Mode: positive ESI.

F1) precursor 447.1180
310.0854,9[C13H16N3O4S+ (loss of C3H7NO5)]  292.0744,4  266.0955,4[C12H16N3O2S+ (loss of C4H7NO7)]  264.0799,21[C12H14N3O2S+ (loss of C4H9NO7)]  244.0273,3  226.0166,3  220.0903,2  218.0746,4  215.0484,14[C8H11N2O3S+]  197.0379,28  185.0920,4[C8H13N2O3+]  177.0480,2  171.0586,7[C7H11N2OS+]  169.0430,4  168.0114,2  167.0814,3  151.0324,7[C7H7N2S+]  144.0655,6[C6H10NO3+]  143.0815,100[C6H11N2O2+]  139.0866,3  139.0324,3  138.0788,5  137.0709,5[C7H9N2O+]  114.0375,3  112.0219,3  104.0169,2  98.0605,6[C5H8NO+]  97.0765,39[C5H9N2+]  80.0501,2
ID: Tentatively Cephamycin C, COC1(NC(=O)CCCC(N)C(=O)O)C(=O)N2C(C(=O)O)=C(COC(N)=O)CSC21 (C16H22N4O9S, [M+H]+). Observed at 4.0 min.
Structure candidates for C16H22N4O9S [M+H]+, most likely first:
69% Cephamycin C, COC1(NC(=O)CCCC(N)C(=O)O)C(=O)N2C(C(=O)O)=C(COC(N)=O)CSC21
31% not listed

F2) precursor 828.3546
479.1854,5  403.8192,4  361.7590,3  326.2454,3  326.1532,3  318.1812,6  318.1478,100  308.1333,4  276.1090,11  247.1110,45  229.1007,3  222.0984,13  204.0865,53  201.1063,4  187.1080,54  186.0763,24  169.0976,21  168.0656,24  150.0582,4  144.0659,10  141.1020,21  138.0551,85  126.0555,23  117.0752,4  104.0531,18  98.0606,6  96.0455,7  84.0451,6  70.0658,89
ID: Small ions: 169.0976 C8H13N2O2+, 168.0656 C8H10NO3+, 144.0659 C6H10NO3+, 141.1020 C7H13N2O+, 138.0551 C7H8NO2+, 126.0555 C6H8NO2+, 98.0606 C5H8NO+. Observed at 4.0 min.

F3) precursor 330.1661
330.1652,14[precursor]  312.1556,5[C14H22N3O5+ (loss of H2O)]  295.1285,9[C14H19N2O5+ (loss of H2O + NH3)]  253.1187,6[C12H17N2O4+ (loss of C2H7NO2)]  225.1235,8[C11H17N2O3+ (loss of C3H7NO3)]  217.0818,3  215.1390,31[C10H19N2O3+ (loss of C4H5NO3)]  213.0870,20[C9H13N2O4+ (loss of C5H11NO2)]  196.0606,5[C9H10NO4+ (loss of C5H14N2O2)]  185.0922,34[C8H13N2O3+ (loss of C6H11NO3)]  183.1490,4  167.0817,5[C8H11N2O2+ (loss of C6H13NO4)]  130.0500,2  125.0712,8[C6H9N2O+]  118.0867,5[C5H12NO2+]  116.0710,2  113.0001,3  88.0398,11[C3H6NO2+]  86.0972,4[C5H12N+]  84.0814,3  72.0815,16[C4H10N+]  70.0658,100[C4H8N+]
ID: [M+H]+ of C14H23N3O6; a weak lead is Asp-Pro-Val, CC(C)C(NC(=O)C1CCCN1C(=O)C(N)CC(=O)O)C(=O)O or something close to it. Likely class: Carboxylic acids and derivatives. Observed at 3.9 min.
Structure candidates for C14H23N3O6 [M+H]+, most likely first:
68% Asp-Pro-Val, CC(C)C(NC(=O)C1CCCN1C(=O)C(N)CC(=O)O)C(=O)O
32% not listed

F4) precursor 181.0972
166.0858,10  165.1022,100  165.0656,39[C8H9N2O2+ (loss of CH4)]  155.0797,20  142.0864,43[C7H12NO2+ (loss of C2HN)]  141.1023,16  141.0658,17[C6H9N2O2+ (loss of C3H4)]  139.0863,13[C7H11N2O+ (loss of C2H2O)]  138.1277,14  138.0911,16[C8H12NO+ (loss of HNCO)]  138.0548,14[C7H8NO2+ (loss of C2H5N)]  137.1071,76[C8H13N2+ (loss of CO2)]  137.0795,35  137.0707,49[C7H9N2O+ (loss of C2H4O)]  137.0594,16[C8H9O2+ (loss of CH4N2)]  124.0756,16[C7H10NO+ (loss of C2H3NO)]  124.0476,15  124.0392,38[C6H6NO2+ (loss of C3H7N)]  123.0918,22[C7H11N2+ (loss of C2H2O2)]  123.0442,14[C7H7O2+ (loss of C2H6N2)]  112.0758,12[C6H10NO+ (loss of C3H3NO)]  111.0919,17[C6H11N2+ (loss of C3H2O2)]  110.0604,10[C6H8NO+ (loss of C3H5NO)]  109.0763,30[C6H9N2+ (loss of C3H4O2)]  109.0651,10[C7H9O+ (loss of C2H4N2O)]  96.0811,15[C6H10N+ (loss of C3H3NO2)]  96.0447,11[C5H6NO+ (loss of C4H7NO)]  95.0862,10[C7H11+ (loss of C2H2N2O2)]  95.0608,11[C5H7N2+ (loss of C4H6O2)]  95.0493,12[C6H7O+ (loss of C3H6N2O)]  94.0656,26[C6H8N+ (loss of C3H5NO2)]  84.0811,10[C5H10N+ (loss of C4H3NO2)]  84.0448,16[C4H6NO+ (loss of C5H7NO)]  82.0656,14[C5H8N+ (loss of C4H5NO2)]  81.0703,13[C6H9+ (loss of C3H4N2O2)]  70.0657,48[C4H8N+ (loss of C5H5NO2)]
ID: Tentative composition C9H13N2O2+. A better scan would help confirm this. Observed at 3.8 min.

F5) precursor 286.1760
271.1755,20  270.1702,24  270.0959,10  252.1589,55  249.0978,10  224.1648,10  209.1289,14[C11H17N2O2+ (loss of C2H7NO2)]  187.1077,14[C8H15N2O3+ (loss of C5H9NO)]  185.1654,13[C10H21N2O+ (loss of C3H3NO3)]  185.1012,9  175.1192,92  175.0964,8[C8H15O4+ (loss of C5H9N3)]  175.0429,9  173.0926,8[C7H13N2O3+ (loss of C6H11NO)]  171.1495,9[C9H19N2O+ (loss of C4H5NO3)]  168.0660,22[C8H10NO3+ (loss of C5H14N2O)]  158.1174,14[C8H16NO2+ (loss of C5H8N2O2)]  158.0921,21[C6H12N3O2+ (loss of C7H12O2)]  156.1130,24[C7H14N3O+ (loss of C6H10O3)]  145.0694,8  144.0657,11[C6H10NO3+ (loss of C7H14N2O)]  130.0966,8  130.0863,23[C6H12NO2+ (loss of C7H12N2O2)]  125.0715,8[C6H9N2O+ (loss of C7H15NO3)]  124.0396,10[C6H6NO2+ (loss of C7H18N2O2)]  116.0710,38[C5H10NO2+ (loss of C8H14N2O2)]  115.0868,11[C5H11N2O+ (loss of C8H13NO3)]  114.0550,8[C5H8NO2+ (loss of C8H16N2O2)]  112.0872,13[C5H10N3+ (loss of C8H14O4)]  98.0604,21[C5H8NO+ (loss of C8H16N2O3)]  95.0498,9[C6H7O+ (loss of C7H17N3O3)]  86.0970,98[C5H12N+]  84.0813,20[C5H10N+]  80.0499,11[C5H6N+]  72.0815,45[C4H10N+]  70.0658,100[C4H8N+]
ID: Tentative composition C13H24N3O4+. Observed at 4.0 min.

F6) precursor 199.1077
182.1174,9  182.1006,59  182.0815,12[C9H12NO3+ (loss of NH3)]  172.0968,6[C8H14NO3+ (loss of HCN)]  168.0655,13[C8H10NO3+ (loss of CH5N)]  158.0447,16  154.1589,7  154.1057,100  154.0871,36[C8H12NO2+ (loss of CH3NO)]  153.1026,13[C8H13N2O+ (loss of CH2O2)]  141.0658,37[C6H9N2O2+ (loss of C3H6O)]  140.0708,12[C7H10NO2+ (loss of C2H5NO)]  136.0756,6[C8H10NO+ (loss of CH5NO2)]  130.0499,8[C5H8NO3+ (loss of C4H7N)]  126.0913,16[C7H12NO+ (loss of C2H3NO2)]  126.0748,29  126.0551,9[C6H8NO2+ (loss of C3H7NO)]  125.0711,14[C6H9N2O+ (loss of C3H6O2)]  122.0603,6[C7H8NO+ (loss of C2H7NO2)]  121.0650,6[C8H9O+ (loss of CH6N2O2)]  114.0552,22[C5H8NO2+ (loss of C4H7NO)]  112.0759,6[C6H10NO+ (loss of C3H5NO2)]  112.0396,14[C5H6NO2+ (loss of C4H9NO)]  110.0603,6[C6H8NO+ (loss of C3H7NO2)]  100.0396,7[C4H6NO2+ (loss of C5H9NO)]  98.0605,9[C5H8NO+ (loss of C4H7NO2)]  96.0450,8[C5H6NO+ (loss of C4H9NO2)]  95.0608,8[C5H7N2+ (loss of C4H8O3)]  86.0970,9[C5H12N+ (loss of C4H3NO3)]  86.0604,8[C4H8NO+ (loss of C5H7NO2)]  84.0814,9[C5H10N+ (loss of C4H5NO3)]  84.0450,9[C4H6NO+ (loss of C5H9NO2)]  82.0657,6[C5H8N+ (loss of C4H7NO3)]  80.0500,6[C5H6N+ (loss of C4H9NO3)]  71.0691,42  70.0658,64[C4H8N+ (loss of C5H7NO3)]
ID: Tentative composition C9H15N2O3+. Observed at 3.9 min.

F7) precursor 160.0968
144.1020,11  144.0656,100[C6H10NO3+ (loss of CH4)]  143.0906,20  143.0338,14  133.0760,9  125.0794,82  125.0236,10  120.0811,15  119.0855,11  119.0687,10  115.0870,17  115.0588,18  115.0392,25[C5H7O3+ (loss of C2H7N)]  113.0237,42  105.0702,16  102.0555,19[C4H8NO2+ (loss of C3H6O)]  101.0714,16  101.0236,12[C4H5O3+ (loss of C3H9N)]  100.0762,33[C5H10NO+ (loss of C2H4O2)]  99.0081,9  98.0606,16[C5H8NO+ (loss of C2H6O2)]  97.0289,34[C5H5O2+ (loss of C2H9NO)]  91.0545,9  90.0555,37[C3H8NO2+ (loss of C4H6O)]  87.0445,14[C4H7O2+ (loss of C3H7NO)]  85.0289,18[C4H5O2+ (loss of C3H9NO)]  84.0450,37[C4H6NO+ (loss of C3H8O2)]  82.0739,28  81.0704,12[C6H9+ (loss of CH5NO3)]  81.0535,24  80.0500,10[C5H6N+ (loss of C2H8O3)]  73.0291,25[C3H5O2+ (loss of C4H9NO)]  72.0531,24  71.0498,22[C4H7O+ (loss of C3H7NO2)]  71.0133,10[C3H3O2+ (loss of C4H11NO)]  70.0658,9[C4H8N+ (loss of C3H6O3)]
ID: Likely formula C7H13NO3 ([M+H]+, ion C7H14NO3+). Observed at 4.0 min.

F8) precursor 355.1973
324.1188,9  285.1632,7  284.1614,3  259.1291,3  241.1379,25  240.1343,13[C11H18N3O3+ (loss of C5H9NO2)]  227.0663,15[C9H11N2O5+ (loss of C7H16N2)]  225.1231,4  213.1235,100[C10H17N2O3+ (loss of C6H10N2O2)]  188.1115,11  187.1072,11[C8H15N2O3+ (loss of C8H12N2O2)]  183.0766,2  171.0764,2  170.1008,37  169.0970,38[C8H13N2O2+ (loss of C8H14N2O3)]  168.0654,2  163.0504,4  142.1059,31  141.1023,37[C7H13N2O+]  138.0550,4  136.0619,3  128.0709,5[C6H10NO2+]  126.0551,3  117.0743,11  116.0710,58[C5H10NO2+]  110.0605,4  98.0606,2  96.0452,2  84.0813,6[C5H10N+]  82.0657,22[C5H8N+]  71.0692,16  70.0658,74[C4H8N+]
ID: [M+H]+ of C16H26N4O5; a weak lead is Ala-Ala-Pro-Pro, CC(N)C(=O)NC(C)C(=O)N1CCCC1C(=O)N1CCCC1C(=O)O or something close to it. Likely class: Polypeptides. Observed at 4.1 min.
Structure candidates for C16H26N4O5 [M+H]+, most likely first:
20% Ala-Ala-Pro-Pro, CC(N)C(=O)NC(C)C(=O)N1CCCC1C(=O)N1CCCC1C(=O)O
9% CC(N)C(=O)N1CCCC1C(=O)NC(C)C(=O)N1CCCC1C(=O)O
71% not listed

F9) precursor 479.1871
206.0914,16  205.0902,13  204.0866,27[C8H14NO5+]  188.0804,9  187.0798,9  186.0760,16[C8H12NO4+]  170.0703,6  169.0691,8  168.0656,20[C8H10NO3+]  146.0704,3  145.0688,6  144.0656,15[C6H10NO3+]  140.0603,17  139.0585,38  138.0550,100[C7H8NO2+]  128.0597,5  127.0588,9  126.0551,28[C6H8NO2+]  120.0812,6[C8H10N+]  109.0289,2  98.0605,8[C5H8NO+]  97.0483,3  96.0448,10[C5H6NO+]  84.0449,10[C4H6NO+]  81.0339,2  70.0659,3
ID: Likely (NAG)(NAM)-None, CC(=O)NC1C(OC2C(CO)OC(O)C(NC(C)=O)C2OC(C)C(=O)O)OC(CO)C(O)C1O or a close isomer (C19H32N2O13, [M+H-H2O]+). Likely class: Organooxygen compounds. Observed at 4.0 min.
Structure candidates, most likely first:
12% (NAG)(NAM)-None, CC(=O)NC1C(OC2C(CO)OC(O)C(NC(C)=O)C2OC(C)C(=O)O)OC(CO)C(O)C1O as [M+H-H2O]+
4% (NAG)(anNAM)-None, CC(=O)NC1C(OC2C3COC(O3)C(NC(C)=O)C2OC(C)C(=O)O)OC(CO)C(O)C1O as [M+H]+
84% not listed

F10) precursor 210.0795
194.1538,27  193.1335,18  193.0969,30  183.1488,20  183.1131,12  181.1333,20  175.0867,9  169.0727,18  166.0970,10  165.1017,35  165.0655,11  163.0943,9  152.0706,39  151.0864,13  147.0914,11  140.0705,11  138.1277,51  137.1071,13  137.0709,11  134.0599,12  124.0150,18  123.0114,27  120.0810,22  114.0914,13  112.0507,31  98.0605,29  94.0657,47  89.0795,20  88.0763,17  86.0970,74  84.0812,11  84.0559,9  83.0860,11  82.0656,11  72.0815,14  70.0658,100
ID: Tentative composition C7H16NO4S+. Observed at 4.0 min.

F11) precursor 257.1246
225.0869,3  214.1550,3  193.1337,2  144.0765,2  141.0659,2  114.0553,100[C5H8NO2+ (loss of C5H9N3O2)]  112.0872,5[C5H10N3+ (loss of C5H7NO4)]  86.0606,3  72.0451,27[C3H6NO+ (loss of C7H11N3O3)]  70.0658,12[C4H8N+ (loss of C6H9N3O4)]
ID: Tentative composition C10H17N4O4+. Observed at 4.1 min.

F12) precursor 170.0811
170.0812,100[precursor]  155.0577,8[C7H9NO3+•]  154.0499,6[C7H8NO3+ (loss of CH4)]  152.0705,8[C8H10NO2+ (loss of H2O)]  152.0339,1  150.0774,2  142.0863,5[C7H12NO2+ (loss of CO)]  142.0499,6[C6H8NO3+ (loss of C2H4)]  140.0343,1[C6H6NO3+ (loss of C2H6)]  137.0472,11[C7H7NO2+•]  128.0708,17[C6H10NO2+ (loss of C2H2O)]  126.0551,1[C6H8NO2+ (loss of C2H4O)]  124.1123,5  124.0759,14[C7H10NO+ (loss of CH2O2)]  124.0395,1[C6H6NO2+ (loss of C2H6O)]  114.0553,2[C5H8NO2+ (loss of C3H4O)]  111.0445,1[C6H7O2+ (loss of C2H5NO)]  110.0604,5[C6H8NO+ (loss of C2H4O2)]  110.0242,1[C5H4NO2+ (loss of C3H8O)]  109.0526,7[C6H7NO+•]  106.0654,1[C7H8N+ (loss of CH2O2 + H2O)]  100.0760,3[C5H10NO+ (loss of C3H2O2)]  100.0399,2[C4H6NO2+ (loss of C4H6O)]  98.0604,1[C5H8NO+ (loss of C3H4O2)]  96.0812,5[C6H10N+ (loss of C2H2O3)]  96.0449,2[C5H6NO+ (loss of C3H6O2)]  86.0607,1[C4H8NO+ (loss of C4H4O2)]  85.0290,3[C4H5O2+ (loss of C4H7NO)]  84.0450,7[C4H6NO+ (loss of C4H6O2)]  82.0658,3[C5H8N+ (loss of C3H4O3)]  81.0704,2[C6H9+ (loss of C2H3NO3)]  80.0501,3[C5H6N+ (loss of C3H6O3)]  79.0550,1[C6H7+ (loss of C2H5NO3)]  72.0451,7[C3H6NO+ (loss of C5H6O2)]  71.0498,13[C4H7O+ (loss of C4H5NO2)]  70.0658,2[C4H8N+ (loss of C4H4O3)]
ID: Likely formula C8H11NO3 ([M+H]+, ion C8H12NO3+). Observed at 3.9 min.

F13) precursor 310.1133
292.1024,30[C11H18NO8+ (loss of H2O)]  268.1021,20[C9H18NO8+ (loss of C2H2O)]  264.0804,32  250.0921,49[C9H16NO7+ (loss of C2H4O2)]  222.0973,20[C8H16NO6+ (loss of C3H4O3)]  213.1232,56  202.0710,67[C8H12NO5+ (loss of C3H8O4)]  197.0379,33  187.0602,35[C8H11O5+ (loss of C3H9NO4)]  178.0699,21  169.0500,32[C8H9O4+ (loss of C3H11NO5)]  160.0604,49[C6H10NO4+ (loss of C5H10O5)]  157.0495,78[C7H9O4+ (loss of C4H11NO5)]  156.0656,12[C7H10NO3+ (loss of C4H10O6)]  151.0324,12  142.0499,100[C6H8NO3+ (loss of C5H12O6)]  138.0549,16[C7H8NO2+ (loss of C4H12O7)]  136.0757,13[C8H10NO+ (loss of C3H10O8)]  136.0620,12  132.0656,39[C5H10NO3+ (loss of C6H10O6)]  126.0552,21[C6H8NO2+ (loss of C5H12O7)]  125.0234,20[C6H5O3+ (loss of C5H15NO6)]  124.0395,22[C6H6NO2+ (loss of C5H14O7)]  120.0810,13[C8H10N+ (loss of C3H10O9)]  116.0708,19[C5H10NO2+ (loss of C6H10O7)]  114.0552,44[C5H8NO2+ (loss of C6H12O7)]  113.0237,21[C5H5O3+ (loss of C6H15NO6)]  112.0396,35[C5H6NO2+ (loss of C6H14O7)]  98.0604,29[C5H8NO+]  97.0288,36[C5H5O2+]  96.0448,26[C5H6NO+]  86.0605,15[C4H8NO+]  85.0289,44[C4H5O2+]  84.0450,14[C4H6NO+]  72.0450,11[C3H6NO+]  70.0658,65[C4H8N+]
ID: Likely formula C11H19NO9 ([M+H]+, ion C11H20NO9+). Observed at 3.9 min.

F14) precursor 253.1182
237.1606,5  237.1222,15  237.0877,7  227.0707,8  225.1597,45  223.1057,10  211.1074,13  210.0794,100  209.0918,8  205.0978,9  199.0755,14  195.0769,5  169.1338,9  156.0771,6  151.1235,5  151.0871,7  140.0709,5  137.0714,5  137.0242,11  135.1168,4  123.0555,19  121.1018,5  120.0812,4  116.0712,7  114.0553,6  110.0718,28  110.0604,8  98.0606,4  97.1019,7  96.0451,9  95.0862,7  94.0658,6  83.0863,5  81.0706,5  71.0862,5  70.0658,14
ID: Tentative composition C12H17N2O4+. Much of the strong signal is not assigned to this ion. Observed at 4.0 min.

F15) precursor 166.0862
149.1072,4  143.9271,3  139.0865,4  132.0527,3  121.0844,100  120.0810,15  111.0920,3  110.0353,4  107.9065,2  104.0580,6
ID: Likely formula C9H11NO2 ([M+H]+, ion C9H12NO2+). Much of the strong signal is not assigned to this ion. Observed at 4.0 min.

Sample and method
Sample origin: Streptomyces clavuligerus
Acquired on: Q Exactive
Sample metadata: extract: methanol; genotype: nocE overexpression
Dataset: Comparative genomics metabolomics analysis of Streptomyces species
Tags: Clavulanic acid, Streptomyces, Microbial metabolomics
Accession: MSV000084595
